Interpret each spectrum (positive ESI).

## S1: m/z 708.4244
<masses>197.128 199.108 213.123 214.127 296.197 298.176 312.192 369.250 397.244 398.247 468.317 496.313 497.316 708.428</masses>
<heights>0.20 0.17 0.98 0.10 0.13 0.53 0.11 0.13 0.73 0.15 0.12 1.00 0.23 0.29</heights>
[M+H]+ of C34H57N7O9; probably CC(C)C(NC(=O)C(NC(=O)C1CCCN1C(=O)C(N)C(C)O)C(C)C)C(=O)NC(C(=O)N1CCCC1C(=O)N1CCCC1C(=O)O)C(C)C or a near isomer. Likely class: Polypeptides. Estimated probability 0.79. Eluted at 292 s.
Chance of each structure for C34H57N7O9 [M+H]+: CC(C)C(NC(=O)C(NC(=O)C1CCCN1C(=O)C(N)C(C)O)C(C)C)C(=O)NC(C(=O)N1CCCC1C(=O)N1CCCC1C(=O)O)C(C)C 0.79; not listed 0.21
Assigned peaks: 197.128 C10H17N2O2+; 199.108 C9H15N2O3+; 213.123 C10H17N2O3+; 708.428 C34H58N7O9+ (precursor)

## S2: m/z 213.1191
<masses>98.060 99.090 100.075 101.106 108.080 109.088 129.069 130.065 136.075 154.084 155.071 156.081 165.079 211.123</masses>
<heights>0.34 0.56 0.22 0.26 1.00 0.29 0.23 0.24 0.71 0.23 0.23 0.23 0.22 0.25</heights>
Best ion formula, uncertain: C5H17N4O5+. May be an in-source fragment. Some main peaks are unassigned, so the spectrum may be mixed. Eluted at 287 s.

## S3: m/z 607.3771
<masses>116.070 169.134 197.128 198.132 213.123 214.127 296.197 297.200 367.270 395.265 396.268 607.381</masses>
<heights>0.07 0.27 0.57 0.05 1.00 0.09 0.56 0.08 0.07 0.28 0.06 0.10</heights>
[M+H]+ of C30H50N6O7; a weak lead is CC(C)C(NC(=O)C1CCCN1)C(=O)NC(C(=O)NC(C(=O)N1CCCC1C(=O)N1CCCC1C(=O)O)C(C)C)C(C)C or something close to it. Likely class: Polypeptides. Estimated probability 0.65. Eluted at 273 s.
Chance of each structure for C30H50N6O7 [M+H]+: CC(C)C(NC(=O)C1CCCN1)C(=O)NC(C(=O)NC(C(=O)N1CCCC1C(=O)N1CCCC1C(=O)O)C(C)C)C(C)C 0.65; CC(C)C(N)C(=O)N1CCCC1C(=O)NC(C(=O)NC(C(=O)N1CCCC1C(=O)N1CCCC1C(=O)O)C(C)C)C(C)C (in silico) 0.04; not listed 0.31
Assigned peaks: 116.070 C5H10NO2+; 169.134 C9H17N2O+; 197.128 C10H17N2O2+; 213.123 C10H17N2O3+; 607.381 C30H51N6O7+ (precursor)

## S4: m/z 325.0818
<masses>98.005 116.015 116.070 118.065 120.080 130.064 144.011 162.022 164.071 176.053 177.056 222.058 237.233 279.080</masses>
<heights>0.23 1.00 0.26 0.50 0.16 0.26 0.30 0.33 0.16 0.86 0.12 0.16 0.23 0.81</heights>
Ranked ion formulas (unconfirmed): C14H17N2O5S+ (score 0.54, explains 92%). Top candidate: [M+H]+ of C14H16N2O5S. If C14H17N2O5S+: fragments: 279.080 C13H15N2O3S+, 222.058 C11H12NO2S+, 162.022 C5H8NO3S+, 144.011 C5H6NO2S+, 130.064 C9H8N+, 118.065 C8H8N+, 116.070 C5H10NO2+, 116.015 C4H6NOS+, 98.005 C4H4NS+. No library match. Eluted at 312 s.

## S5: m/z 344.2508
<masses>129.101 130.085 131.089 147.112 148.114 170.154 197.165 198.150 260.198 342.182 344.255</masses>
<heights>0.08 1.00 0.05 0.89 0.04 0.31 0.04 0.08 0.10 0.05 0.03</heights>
Ion C17H34N3O4+, likely [M+H]+ of C17H33N3O4; structure open. Estimated probability 0.76. Eluted at 306 s.
Assigned peaks: 129.101 C6H13N2O+; 130.085 C6H12NO2+; 147.112 C6H15N2O2+ (loss of C11H19NO2); 170.154 C10H20NO+ (loss of C7H14N2O3); 197.165 C11H21N2O+ (loss of C6H13NO3); 198.150 C11H20NO2+ (loss of C6H14N2O2); 344.255 C17H34N3O4+ (precursor)

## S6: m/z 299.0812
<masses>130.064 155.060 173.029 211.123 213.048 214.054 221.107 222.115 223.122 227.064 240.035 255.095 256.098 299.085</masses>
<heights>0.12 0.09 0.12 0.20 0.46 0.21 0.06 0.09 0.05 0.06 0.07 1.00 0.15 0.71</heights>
Best ion formula, uncertain: C16H15N2O2S+. Estimated probability 0.72. Eluted at 274 s.
Assigned peaks: 130.064 C9H8N+ (loss of C7H7NO2S); 155.060 C10H7N2+ (loss of C6H8O2S); 211.123 C14H15N2+ (loss of C2O2S); 213.048 C12H9N2S+ (loss of C4H6O2); 221.107 C15H13N2+ (loss of CH2O2S); 223.122 C15H15N2+ (loss of CO2S); 227.064 C13H11N2S+ (loss of C3H4O2); 255.095 C15H15N2S+ (loss of CO2); 299.085 C16H15N2O2S+ (precursor)

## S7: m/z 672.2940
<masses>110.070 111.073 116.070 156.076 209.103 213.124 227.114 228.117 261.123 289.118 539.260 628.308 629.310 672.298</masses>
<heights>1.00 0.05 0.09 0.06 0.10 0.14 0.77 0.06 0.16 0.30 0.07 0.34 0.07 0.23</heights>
Mass differences fit CO2 to 628.308. Small ions: 116.070 C5H10NO2+. Formula: undetermined. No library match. Eluted at 315 s.

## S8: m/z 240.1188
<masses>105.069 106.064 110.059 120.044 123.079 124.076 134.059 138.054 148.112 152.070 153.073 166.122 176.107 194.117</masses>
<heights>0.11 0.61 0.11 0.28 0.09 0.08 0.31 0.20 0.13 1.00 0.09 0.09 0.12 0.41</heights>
Ion C12H18NO4+, likely [M+H]+ of C12H17NO4; structure open. A better scan would help confirm this. Estimated probability 0.77. Eluted at 253 s.
Chance of each structure for C12H17NO4 [M+H]+: CC1=C(C(=O)O)C(C(C)C)C(C(=O)O)=C(C)N1 0.11; CCCC1C(C(=O)O)=C(C)NC(C)=C1C(=O)O 0.07; not listed 0.82
Assigned peaks: 105.069 C8H9+ (loss of C4H9NO4); 106.064 C7H8N+ (loss of C5H10O4); 110.059 C6H8NO+ (loss of C6H10O3); 120.044 C7H6NO+ (loss of C5H12O3); 123.079 C8H11O+ (loss of C4H7NO3); 124.076 C7H10NO+ (loss of C5H8O3); 134.059 C8H8NO+ (loss of C4H10O3); 138.054 C7H8NO2+ (loss of C5H10O2); 148.112 C10H14N+ (loss of C2H4O4); 152.070 C8H10NO2+ (loss of C4H8O2); 166.122 C10H16NO+ (loss of C2H2O3); 176.107 C11H14NO+ (loss of CH2O2 + H2O); 194.117 C11H16NO2+ (loss of CH2O2)

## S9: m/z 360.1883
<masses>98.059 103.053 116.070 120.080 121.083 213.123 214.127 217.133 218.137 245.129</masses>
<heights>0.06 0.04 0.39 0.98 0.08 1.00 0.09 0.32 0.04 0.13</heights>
[M+H]+ of C19H25N3O4; probably Phe-Pro-Pro, NC(Cc1ccccc1)C(=O)N1CCCC1C(=O)N1CCCC1C(=O)O or a near isomer. Estimated probability 0.76. Eluted at 257 s.
Chance of each structure for C19H25N3O4 [M+H]+: Phe-Pro-Pro, NC(Cc1ccccc1)C(=O)N1CCCC1C(=O)N1CCCC1C(=O)O 0.76; not listed 0.24
Assigned peaks: 98.059 C5H8NO+; 103.053 C8H7+; 116.070 C5H10NO2+; 213.123 C10H17N2O3+ (loss of C9H9NO); 217.133 C13H17N2O+ (loss of C6H9NO3); 245.129 C14H17N2O2+ (loss of C5H9NO2)

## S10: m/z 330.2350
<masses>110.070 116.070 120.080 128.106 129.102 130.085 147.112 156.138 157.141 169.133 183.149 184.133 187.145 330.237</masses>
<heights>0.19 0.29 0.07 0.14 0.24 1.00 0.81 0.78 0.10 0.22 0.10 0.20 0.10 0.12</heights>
Best ion formula, uncertain: C16H32N3O4+. Estimated probability 0.63. Eluted at 253 s.
Assigned peaks: 110.070 C5H8N3+; 116.070 C5H10NO2+; 128.106 C7H14NO+; 129.102 C6H13N2O+; 130.085 C6H12NO2+; 147.112 C6H15N2O2+ (loss of C10H17NO2); 156.138 C9H18NO+ (loss of C7H14N2O3); 169.133 C9H17N2O+ (loss of C7H15NO3); 183.149 C10H19N2O+ (loss of C6H13NO3); 184.133 C10H18NO2+ (loss of C6H14N2O2); 187.145 C9H19N2O2+ (loss of C7H13NO2); 330.237 C16H32N3O4+ (precursor)

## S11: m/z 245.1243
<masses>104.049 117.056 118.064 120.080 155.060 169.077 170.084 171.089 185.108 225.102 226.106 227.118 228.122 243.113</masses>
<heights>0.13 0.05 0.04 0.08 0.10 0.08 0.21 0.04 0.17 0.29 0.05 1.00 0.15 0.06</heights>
Best ion formula, uncertain: C14H17N2O2+. Estimated probability 0.73. Eluted at 237 s.
Assigned peaks: 104.049 C7H6N+ (loss of C7H11NO2); 155.060 C10H7N2+ (loss of C4H10O2); 169.077 C11H9N2+ (loss of C3H8O2); 185.108 C12H13N2+ (loss of C2H4O2); 227.118 C14H15N2O+ (loss of H2O)

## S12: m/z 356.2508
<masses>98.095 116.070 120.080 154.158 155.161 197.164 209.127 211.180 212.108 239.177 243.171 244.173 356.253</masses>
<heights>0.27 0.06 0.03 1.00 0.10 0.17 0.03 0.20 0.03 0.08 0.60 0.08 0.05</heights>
Ion C18H34N3O4+, likely [M+H]+ of C18H33N3O4; structure open. Likely class: Carboxylic acids and derivatives. A better scan would help confirm this. Estimated probability 0.72. Eluted at 345 s.
Assigned peaks: 98.095 C6H12N+; 116.070 C5H10NO2+; 154.158 C10H20N+; 197.164 C11H21N2O+ (loss of C7H13NO3); 211.180 C12H23N2O+ (loss of C6H11NO3); 239.177 C13H23N2O2+ (loss of C5H11NO2); 356.253 C18H34N3O4+ (precursor)

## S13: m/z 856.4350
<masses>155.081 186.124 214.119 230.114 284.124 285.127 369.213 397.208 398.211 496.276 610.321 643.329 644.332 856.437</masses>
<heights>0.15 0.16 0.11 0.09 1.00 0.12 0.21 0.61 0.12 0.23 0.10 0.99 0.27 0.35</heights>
Ion C37H62N9O14+, likely [M+H]+ of C37H61N9O14; structure open. Likely class: Carboxylic acids and derivatives. Estimated probability 0.85. Eluted at 273 s.
Chance of each structure for C37H61N9O14 [M+H]+: CCC(C)C(NC(=O)C(CCC(=O)O)NC(=O)CNC(=O)C1CCCN1C(=O)C(NC(=O)C(N)CC(N)=O)C(C)C)C(=O)NC(C(=O)NC(CCC(=O)O)C(=O)O)C(C)C (in silico) 0.07; CC(C)CC(NC(=O)C(CCC(=O)O)NC(=O)CNC(=O)C1CCCN1C(=O)C(NC(=O)C(N)CC(N)=O)C(C)C)C(=O)NC(C(=O)NC(CCC(=O)O)C(=O)O)C(C)C (in silico) 0.04; not listed 0.89
Assigned peaks: 155.081 C7H11N2O2+; 186.124 C8H16N3O2+; 856.437 C37H62N9O14+ (precursor)

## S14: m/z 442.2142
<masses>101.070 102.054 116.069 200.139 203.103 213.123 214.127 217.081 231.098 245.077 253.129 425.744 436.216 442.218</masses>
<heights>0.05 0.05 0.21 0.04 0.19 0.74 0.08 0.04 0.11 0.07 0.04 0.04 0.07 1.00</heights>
Best ion formula, uncertain: C20H32N3O8+. This ion alone may not settle the call. Estimated probability 0.60. Eluted at 247 s.
Assigned peaks: 101.070 C4H9N2O+; 102.054 C4H8NO2+; 116.069 C5H10NO2+; 200.139 C9H18N3O2+; 203.103 C8H15N2O4+; 213.123 C10H17N2O3+; 217.081 C8H13N2O5+; 245.077 C9H13N2O6+ (loss of C11H19NO2); 442.218 C20H32N3O8+ (precursor)

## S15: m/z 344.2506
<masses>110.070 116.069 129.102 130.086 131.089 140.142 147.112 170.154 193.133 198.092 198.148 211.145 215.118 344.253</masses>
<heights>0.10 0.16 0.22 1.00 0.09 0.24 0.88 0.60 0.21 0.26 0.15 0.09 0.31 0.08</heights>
Ion C17H34N3O4+, likely [M+H]+ of C17H33N3O4; structure open. Estimated probability 0.74. Eluted at 296 s.
Assigned peaks: 110.070 C5H8N3+; 116.069 C5H10NO2+; 129.102 C6H13N2O+; 130.086 C6H12NO2+; 140.142 C9H18N+; 147.112 C6H15N2O2+ (loss of C11H19NO2); 170.154 C10H20NO+ (loss of C7H14N2O3); 198.148 C11H20NO2+ (loss of C6H14N2O2); 344.253 C17H34N3O4+ (precursor)

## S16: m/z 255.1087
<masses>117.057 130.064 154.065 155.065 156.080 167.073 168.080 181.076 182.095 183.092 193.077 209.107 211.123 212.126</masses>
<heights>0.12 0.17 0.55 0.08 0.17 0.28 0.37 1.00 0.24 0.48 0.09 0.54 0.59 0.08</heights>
Ion C15H15N2O2+, likely [M+H]+ of C15H14N2O2; structure open. Estimated probability 0.77. Eluted at 231 s.
Assigned peaks: 130.064 C9H8N+ (loss of C6H7NO2); 154.065 C11H8N+ (loss of C4H7NO2); 156.080 C11H10N+ (loss of C4H5NO2); 168.080 C12H10N+ (loss of C3H5NO2); 181.076 C12H9N2+ (loss of C3H6O2); 182.095 C13H12N+ (loss of C2H3NO2); 183.092 C12H11N2+ (loss of C3H4O2); 193.077 C13H9N2+ (loss of C2H6O2); 209.107 C14H13N2+ (loss of CH2O2); 211.123 C14H15N2+ (loss of CO2)

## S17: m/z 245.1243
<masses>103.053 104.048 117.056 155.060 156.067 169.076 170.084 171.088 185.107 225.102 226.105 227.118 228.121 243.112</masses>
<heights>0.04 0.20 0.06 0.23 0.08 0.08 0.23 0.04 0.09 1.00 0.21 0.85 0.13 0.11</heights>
Best ion formula, uncertain: C14H17N2O2+. Estimated probability 0.73. Eluted at 231 s.
Assigned peaks: 104.048 C7H6N+ (loss of C7H11NO2); 155.060 C10H7N2+ (loss of C4H10O2); 169.076 C11H9N2+ (loss of C3H8O2); 185.107 C12H13N2+ (loss of C2H4O2); 227.118 C14H15N2O+ (loss of H2O)

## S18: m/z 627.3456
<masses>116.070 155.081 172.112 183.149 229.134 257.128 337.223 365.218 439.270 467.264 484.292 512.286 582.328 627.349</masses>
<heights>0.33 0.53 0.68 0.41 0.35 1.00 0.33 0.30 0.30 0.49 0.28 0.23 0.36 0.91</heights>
Ion C32H47N6O7+, likely [M+H]+ of C32H46N6O7; structure open. Likely class: Polypeptides. A better scan would help confirm this. Estimated probability 0.93. Eluted at 330 s.
Assigned peaks: 116.070 C5H10NO2+; 155.081 C7H11N2O2+; 172.112 C12H14N+; 183.149 C10H19N2O+; 229.134 C14H17N2O+; 512.286 C27H38N5O5+ (loss of C5H9NO2); 582.328 C31H44N5O6+ (loss of CH3NO); 627.349 C32H47N6O7+ (precursor)

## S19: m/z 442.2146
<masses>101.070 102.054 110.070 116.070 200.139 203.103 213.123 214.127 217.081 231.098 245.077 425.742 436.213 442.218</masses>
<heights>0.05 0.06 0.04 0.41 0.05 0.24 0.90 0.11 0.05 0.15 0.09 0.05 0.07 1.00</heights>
Small ions: 116.070 C5H10NO2+, 102.054 C4H8NO2+, 101.070 C4H9N2O+. Ranked ion formulas (unconfirmed): C24H32N3O3S+ (score 0.13, explains 86%). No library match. Eluted at 241 s.

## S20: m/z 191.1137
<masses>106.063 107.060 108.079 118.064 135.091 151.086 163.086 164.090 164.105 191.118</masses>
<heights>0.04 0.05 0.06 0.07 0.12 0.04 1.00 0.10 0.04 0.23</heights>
Ion C11H15N2O+, likely [M+H]+ of C11H14N2O; structure open. Estimated probability 0.74. Eluted at 365 s.
Assigned peaks: 107.060 C6H7N2+ (loss of C5H8O); 108.079 C7H10N+ (loss of C4H5NO); 118.064 C8H8N+ (loss of C3H7NO); 135.091 C8H11N2+ (loss of C3H4O); 151.086 C8H11N2O+ (loss of C3H4); 163.086 C9H11N2O+ (loss of C2H4); 191.118 C11H15N2O+ (precursor)

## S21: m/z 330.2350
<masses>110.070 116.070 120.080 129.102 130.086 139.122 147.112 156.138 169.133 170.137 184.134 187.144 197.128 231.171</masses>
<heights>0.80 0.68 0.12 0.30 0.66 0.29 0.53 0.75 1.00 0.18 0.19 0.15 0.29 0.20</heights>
Small ions: 116.070 C5H10NO2+. Ranked ion formulas (unconfirmed): C16H32N3O4+ (score 0.25, explains 96%). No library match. Eluted at 246 s.

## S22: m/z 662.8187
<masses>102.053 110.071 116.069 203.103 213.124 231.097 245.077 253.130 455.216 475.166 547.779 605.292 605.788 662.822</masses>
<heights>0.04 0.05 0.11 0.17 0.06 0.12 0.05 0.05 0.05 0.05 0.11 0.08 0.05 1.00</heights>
Small ions: 116.069 C5H10NO2+, 102.053 C4H8NO2+. Formula: undetermined. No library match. Eluted at 243 s.

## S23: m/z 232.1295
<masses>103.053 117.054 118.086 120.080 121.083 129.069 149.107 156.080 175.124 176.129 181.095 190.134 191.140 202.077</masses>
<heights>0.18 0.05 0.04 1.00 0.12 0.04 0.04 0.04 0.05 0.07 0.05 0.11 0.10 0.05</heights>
Ranked ion formulas (unconfirmed): C14H18NO2+ (score 0.11, explains 50%). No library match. Eluted at 366 s.

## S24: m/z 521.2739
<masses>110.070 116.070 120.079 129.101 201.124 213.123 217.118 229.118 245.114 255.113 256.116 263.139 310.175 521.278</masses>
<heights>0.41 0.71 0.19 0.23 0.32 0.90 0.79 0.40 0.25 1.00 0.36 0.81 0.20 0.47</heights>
Small ions: 116.070 C5H10NO2+. Formula: undetermined. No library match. Eluted at 238 s.

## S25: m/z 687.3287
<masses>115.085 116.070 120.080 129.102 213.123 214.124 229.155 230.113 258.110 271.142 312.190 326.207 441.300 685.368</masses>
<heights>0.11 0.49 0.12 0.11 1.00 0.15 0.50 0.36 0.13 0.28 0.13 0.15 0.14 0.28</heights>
Small ions: 116.070 C5H10NO2+, 115.085 C5H11N2O+. Formula: undetermined. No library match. Eluted at 357 s.

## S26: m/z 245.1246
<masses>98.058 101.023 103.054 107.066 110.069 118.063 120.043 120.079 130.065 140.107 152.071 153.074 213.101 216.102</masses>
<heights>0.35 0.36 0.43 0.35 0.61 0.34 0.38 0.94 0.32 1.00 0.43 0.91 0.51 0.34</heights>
Best ion formula, uncertain: C14H17N2O2+. A better scan would help confirm this. Estimated probability 0.65. Eluted at 245 s.
Assigned peaks: 98.058 C5H8NO+ (loss of C9H9NO); 103.054 C8H7+ (loss of C6H10N2O2); 118.063 C8H8N+ (loss of C6H9NO2); 120.043 C7H6NO+ (loss of C7H11NO); 130.065 C9H8N+ (loss of C5H9NO2); 140.107 C8H14NO+ (loss of C6H3NO); 152.071 C8H10NO2+ (loss of C6H7N); 213.101 C13H13N2O+ (loss of CH4O); 216.102 C13H14NO2+ (loss of CH3N)

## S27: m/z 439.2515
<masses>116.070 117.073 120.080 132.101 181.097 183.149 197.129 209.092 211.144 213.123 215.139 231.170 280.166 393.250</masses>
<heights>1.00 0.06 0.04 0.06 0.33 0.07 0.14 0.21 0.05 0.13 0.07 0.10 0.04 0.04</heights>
Best ion formula, uncertain: C21H35N4O6+. Estimated probability 0.79. Eluted at 308 s.
Assigned peaks: 116.070 C5H10NO2+; 132.101 C6H14NO2+; 181.097 C9H13N2O2+; 183.149 C10H19N2O+; 197.129 C10H17N2O2+; 209.092 C10H13N2O3+; 211.144 C11H19N2O2+; 213.123 C10H17N2O3+; 393.250 C20H33N4O4+ (loss of CH2O2)

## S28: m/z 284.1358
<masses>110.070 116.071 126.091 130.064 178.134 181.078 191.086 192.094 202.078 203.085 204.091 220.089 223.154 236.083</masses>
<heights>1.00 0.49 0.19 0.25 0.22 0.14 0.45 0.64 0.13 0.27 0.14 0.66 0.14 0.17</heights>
[M+H]+ of C16H17N3O2; a weak lead is cyclo(L-Trp-L-Pro), O=C1NC(Cc2c[nH]c3ccccc23)C(=O)N2CCCC12 or something close to it. A better scan would help confirm this. Estimated probability 0.62. Eluted at 294 s.
Chance of each structure for C16H17N3O2 [M+H]+: cyclo(L-Trp-L-Pro), O=C1NC(Cc2c[nH]c3ccccc23)C(=O)N2CCCC12 0.62; not listed 0.38
Assigned peaks: 110.070 C5H8N3+ (loss of C11H10O2); 116.071 C5H10NO2+ (loss of C11H8N2); 126.091 C7H12NO+ (loss of C9H6N2O); 130.064 C9H8N+ (loss of C7H10N2O2); 191.086 C15H11+ (loss of CH7N3O2); 236.083 C14H10N3O+ (loss of C2H8O)

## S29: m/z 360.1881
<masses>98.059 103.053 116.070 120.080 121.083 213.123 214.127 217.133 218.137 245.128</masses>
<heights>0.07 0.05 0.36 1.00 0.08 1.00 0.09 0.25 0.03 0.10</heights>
[M+H]+ of C19H25N3O4; probably Phe-Pro-Pro, NC(Cc1ccccc1)C(=O)N1CCCC1C(=O)N1CCCC1C(=O)O or a near isomer. Likely class: Polypeptides. Estimated probability 0.76. Eluted at 269 s.
Chance of each structure for C19H25N3O4 [M+H]+: Phe-Pro-Pro, NC(Cc1ccccc1)C(=O)N1CCCC1C(=O)N1CCCC1C(=O)O 0.76; not listed 0.24
Assigned peaks: 98.059 C5H8NO+; 103.053 C8H7+; 116.070 C5H10NO2+; 213.123 C10H17N2O3+ (loss of C9H9NO); 217.133 C13H17N2O+ (loss of C6H9NO3); 245.128 C14H17N2O2+ (loss of C5H9NO2)

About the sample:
Sample origin: Photorhabdus or Xenorhabdus
Mass spectrometer: impact
Preparation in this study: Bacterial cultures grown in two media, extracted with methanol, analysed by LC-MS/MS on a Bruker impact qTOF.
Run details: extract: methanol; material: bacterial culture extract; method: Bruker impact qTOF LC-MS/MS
Data set: PhotoXeno Thai screen
Accession: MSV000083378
